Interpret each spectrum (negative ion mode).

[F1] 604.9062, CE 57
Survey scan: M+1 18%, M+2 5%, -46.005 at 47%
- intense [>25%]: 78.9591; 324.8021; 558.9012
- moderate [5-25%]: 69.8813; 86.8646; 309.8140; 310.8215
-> Reads as inorganic or metal-containing ion. Confidence 0.80. Eluted at 634 s.

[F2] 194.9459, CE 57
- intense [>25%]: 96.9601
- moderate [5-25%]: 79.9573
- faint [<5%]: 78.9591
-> Reads as inorganic or metal-containing ion. A better scan would help confirm this. Confidence 0.78. The spectrum may be mixed. Eluted at 600 s.

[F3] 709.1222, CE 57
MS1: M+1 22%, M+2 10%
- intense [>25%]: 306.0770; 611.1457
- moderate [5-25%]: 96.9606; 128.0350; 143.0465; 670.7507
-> Mass differences fit H3PO4 to 611.1457. Eluted at 610 s.

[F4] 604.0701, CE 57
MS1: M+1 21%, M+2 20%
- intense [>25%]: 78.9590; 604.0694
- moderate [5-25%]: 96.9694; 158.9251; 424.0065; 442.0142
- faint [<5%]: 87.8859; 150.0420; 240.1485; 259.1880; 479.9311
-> Likely Guanosine diphosphate mannose, Nc1nc2c(ncn2C2OC(COP(=O)(O)OP(=O)(O)OC3OC(CO)C(O)C(O)C3O)C(O)C2O)c(=O)[nH]1 or a close isomer (C16H25N5O16P2, [M-H]-). Confidence 0.78. Eluted at 615 s.
Possible structures for C16H25N5O16P2 [M-H]- (probability): Guanosine diphosphate mannose, Nc1nc2c(ncn2C2OC(COP(=O)(O)OP(=O)(O)OC3OC(CO)C(O)C(O)C3O)C(O)C2O)c(=O)[nH]1 (78%); none of these (22%)
Peaks: 78.9590 O3P-; 96.9694 H2O4P-; 150.0420 C5H4N5O-; 424.0065 C10H12N5O10P2-; 604.0694 precursor

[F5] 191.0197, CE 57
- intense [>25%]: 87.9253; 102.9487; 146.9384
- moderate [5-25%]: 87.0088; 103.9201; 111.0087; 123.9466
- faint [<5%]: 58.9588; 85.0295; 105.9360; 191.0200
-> Composition C6H7O7-; not identified further. Much of the strong signal is not assigned to this ion. The spectrum may be mixed. Eluted at 708 s.

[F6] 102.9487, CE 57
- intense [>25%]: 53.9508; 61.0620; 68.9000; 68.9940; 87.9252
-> Reads as inorganic or metal-containing ion. Confidence 0.65. Eluted at 604 s.

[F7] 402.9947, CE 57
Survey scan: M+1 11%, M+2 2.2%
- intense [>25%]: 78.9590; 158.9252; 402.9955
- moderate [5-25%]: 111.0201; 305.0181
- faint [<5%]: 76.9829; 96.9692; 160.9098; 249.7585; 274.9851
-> Likely Uridine 5'-diphosphate, O=c1ccn(C2OC(COP(=O)(O)OP(=O)(O)O)C(O)C2O)c(=O)[nH]1 (C9H14N2O12P2, [M-H]-). Class: Pyrimidine nucleotides. Confidence 0.88. Eluted at 606 s.
Possible structures for C9H14N2O12P2 [M-H]- (probability): Uridine 5'-diphosphate, O=c1ccn(C2OC(COP(=O)(O)OP(=O)(O)O)C(O)C2O)c(=O)[nH]1 (88%); none of these (12%)
Peaks: 78.9590 O3P- metaphosphate; 111.0201 C4H3N2O2- from *n1ccc(=O)[nH]c1=O; 305.0181 C9H10N2O8P- from *P(=O)(O)OCC1OC(n2ccc(=O)[nH]c2=O)C(O)C1O; 402.9955 precursor

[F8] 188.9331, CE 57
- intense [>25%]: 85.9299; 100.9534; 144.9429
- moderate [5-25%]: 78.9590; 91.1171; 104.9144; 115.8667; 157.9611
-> Reads as inorganic or metal-containing ion. Confidence 0.80. Eluted at 637 s.

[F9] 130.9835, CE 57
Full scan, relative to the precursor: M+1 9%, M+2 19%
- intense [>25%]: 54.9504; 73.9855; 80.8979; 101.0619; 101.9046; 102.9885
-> Reads as inorganic or metal-containing ion. Confidence 0.65. Eluted at 619 s.

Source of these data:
Sample origin: Homo sapiens
Instrument: Thermo Q Exactive HF hybrid Orbitrap
Study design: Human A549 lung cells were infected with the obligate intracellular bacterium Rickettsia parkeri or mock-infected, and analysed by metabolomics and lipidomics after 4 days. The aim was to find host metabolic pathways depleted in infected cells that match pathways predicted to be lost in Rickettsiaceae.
Strain: A549
Time: 4 days
Treatment: mock infection (DMEM only)
Material: A549 cells
Sample metadata: genotype: Human
Title: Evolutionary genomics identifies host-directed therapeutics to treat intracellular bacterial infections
